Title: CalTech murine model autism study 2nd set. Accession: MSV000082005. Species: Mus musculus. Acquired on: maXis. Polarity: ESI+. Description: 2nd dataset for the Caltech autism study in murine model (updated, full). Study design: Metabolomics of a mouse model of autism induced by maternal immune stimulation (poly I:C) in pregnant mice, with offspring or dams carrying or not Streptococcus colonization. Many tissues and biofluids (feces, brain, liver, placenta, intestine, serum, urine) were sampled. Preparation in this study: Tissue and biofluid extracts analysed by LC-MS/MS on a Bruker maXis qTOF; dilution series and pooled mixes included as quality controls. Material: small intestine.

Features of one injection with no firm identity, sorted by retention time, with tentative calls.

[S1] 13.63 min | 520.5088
(121.1026,2)
(157.0902,2)
(247.2466,3)
(252.2710,11)
(253.2745,3)
(255.0681,2)
(264.2694,100) (C18H34N+)
(265.2775,13)
(282.2841,9)
(283.2833,7)
(288.8269,3)
(502.4976,10) (C34H64NO+ loss of H2O)
(517.3305,10)
(520.5107,70) (C34H66NO2+ precursor)
-> The ion is C34H66NO2+. Class: Sphingolipids. A better scan would help confirm this.

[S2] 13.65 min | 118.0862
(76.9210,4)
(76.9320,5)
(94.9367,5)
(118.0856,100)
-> The ion is C5H12NO2+. A better scan would help confirm this.

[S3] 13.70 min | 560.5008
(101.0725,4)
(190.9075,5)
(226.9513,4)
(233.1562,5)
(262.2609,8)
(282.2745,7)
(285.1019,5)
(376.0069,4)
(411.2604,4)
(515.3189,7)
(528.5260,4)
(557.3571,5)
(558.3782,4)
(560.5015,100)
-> The ion is C34H67NNaO3+. Another ion of the same compound would help confirm this.

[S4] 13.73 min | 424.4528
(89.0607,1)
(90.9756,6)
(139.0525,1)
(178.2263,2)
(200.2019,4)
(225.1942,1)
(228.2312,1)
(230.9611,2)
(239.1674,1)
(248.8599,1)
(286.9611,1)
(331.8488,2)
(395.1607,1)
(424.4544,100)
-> Tentative composition C28H58NO+. A better scan would help confirm this.

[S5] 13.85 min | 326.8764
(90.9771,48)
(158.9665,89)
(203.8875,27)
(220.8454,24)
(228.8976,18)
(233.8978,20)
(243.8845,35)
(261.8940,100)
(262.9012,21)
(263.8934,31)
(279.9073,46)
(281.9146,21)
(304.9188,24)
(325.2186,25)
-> Reads as inorganic or metal-containing ion.

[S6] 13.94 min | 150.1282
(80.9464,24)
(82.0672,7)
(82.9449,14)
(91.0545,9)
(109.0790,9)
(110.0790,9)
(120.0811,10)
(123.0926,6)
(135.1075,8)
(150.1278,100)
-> Tentative composition C10H16N+.

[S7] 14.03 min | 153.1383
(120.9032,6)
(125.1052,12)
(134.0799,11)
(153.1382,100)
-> Tentative composition C9H17N2+. A better scan would help confirm this.

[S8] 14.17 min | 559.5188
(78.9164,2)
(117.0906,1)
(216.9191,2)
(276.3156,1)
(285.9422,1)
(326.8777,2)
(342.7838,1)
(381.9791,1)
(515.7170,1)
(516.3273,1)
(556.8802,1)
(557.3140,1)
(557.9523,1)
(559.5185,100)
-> The ion is C34H68N2NaO2+. Another ion of the same compound would help confirm this.

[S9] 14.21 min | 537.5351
(281.2967,15) (C18H37N2+)
(282.2801,100) (C18H36NO+)
(283.2829,21)
(299.3066,18) (C18H39N2O+)
(300.3097,6)
(310.3166,3)
(537.5349,64) (C34H69N2O2+ precursor)
-> Tentatively N-[2-(hexadecanoylamino)ethyl]hexadecanamide, CCCCCCCCCCCCCCCC(=O)NCCNC(=O)CCCCCCCCCCCCCCC or a related isomer (C34H68N2O2, [M+H]+). Class: Fatty Acyls.
Chance of each structure for C34H68N2O2 [M+H]+: N-[2-(hexadecanoylamino)ethyl]hexadecanamide, CCCCCCCCCCCCCCCC(=O)NCCNC(=O)CCCCCCCCCCCCCCC, p=0.40; other, p=0.60

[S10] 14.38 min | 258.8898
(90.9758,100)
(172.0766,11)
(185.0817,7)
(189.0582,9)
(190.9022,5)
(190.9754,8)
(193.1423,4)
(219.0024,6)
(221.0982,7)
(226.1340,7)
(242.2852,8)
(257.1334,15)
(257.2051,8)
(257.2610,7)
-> Reads as salt cluster ion (CH5O4Cl2Na3K+). A better scan would help confirm this.

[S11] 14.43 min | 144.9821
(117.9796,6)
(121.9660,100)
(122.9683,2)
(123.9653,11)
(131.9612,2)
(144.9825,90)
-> Reads as inorganic or metal-containing ion.

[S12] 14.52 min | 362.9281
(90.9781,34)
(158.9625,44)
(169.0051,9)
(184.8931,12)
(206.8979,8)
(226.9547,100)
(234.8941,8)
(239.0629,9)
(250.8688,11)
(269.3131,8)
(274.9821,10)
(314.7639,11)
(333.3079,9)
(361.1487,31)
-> Reads as inorganic or metal-containing ion.

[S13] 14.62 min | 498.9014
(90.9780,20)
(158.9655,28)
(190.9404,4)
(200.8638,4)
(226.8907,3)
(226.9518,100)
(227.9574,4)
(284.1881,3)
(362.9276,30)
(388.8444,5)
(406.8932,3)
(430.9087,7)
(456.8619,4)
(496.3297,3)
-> Reads as inorganic or metal-containing ion.

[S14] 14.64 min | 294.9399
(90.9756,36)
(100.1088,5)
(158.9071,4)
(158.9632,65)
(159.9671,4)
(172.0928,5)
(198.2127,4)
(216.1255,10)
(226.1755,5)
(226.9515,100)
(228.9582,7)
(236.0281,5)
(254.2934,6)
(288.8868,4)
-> Reads as salt cluster ion (C4O4F6Na3+).

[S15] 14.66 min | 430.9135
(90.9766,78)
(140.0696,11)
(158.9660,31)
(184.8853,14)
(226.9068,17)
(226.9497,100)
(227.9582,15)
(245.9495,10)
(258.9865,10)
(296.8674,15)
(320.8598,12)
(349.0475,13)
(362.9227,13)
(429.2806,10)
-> Reads as inorganic or metal-containing ion.

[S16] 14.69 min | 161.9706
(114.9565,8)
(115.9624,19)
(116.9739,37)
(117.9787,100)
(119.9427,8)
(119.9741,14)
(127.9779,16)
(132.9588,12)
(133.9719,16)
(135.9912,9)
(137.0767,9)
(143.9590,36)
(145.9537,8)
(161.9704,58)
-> Reads as inorganic or metal-containing ion.

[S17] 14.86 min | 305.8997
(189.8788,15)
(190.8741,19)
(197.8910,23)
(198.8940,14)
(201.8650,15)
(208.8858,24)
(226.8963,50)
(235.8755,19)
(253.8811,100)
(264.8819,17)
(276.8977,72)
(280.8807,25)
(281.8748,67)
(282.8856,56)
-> Reads as inorganic or metal-containing ion.

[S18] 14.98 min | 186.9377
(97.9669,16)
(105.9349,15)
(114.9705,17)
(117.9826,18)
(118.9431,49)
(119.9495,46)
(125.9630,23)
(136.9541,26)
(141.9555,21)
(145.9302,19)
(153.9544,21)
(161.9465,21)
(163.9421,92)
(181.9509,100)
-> Reads as inorganic or metal-containing ion.

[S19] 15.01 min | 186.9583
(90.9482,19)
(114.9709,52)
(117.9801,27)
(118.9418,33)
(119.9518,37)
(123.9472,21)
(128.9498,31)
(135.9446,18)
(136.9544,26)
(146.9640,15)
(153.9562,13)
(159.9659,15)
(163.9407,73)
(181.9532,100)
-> Reads as inorganic or metal-containing ion.
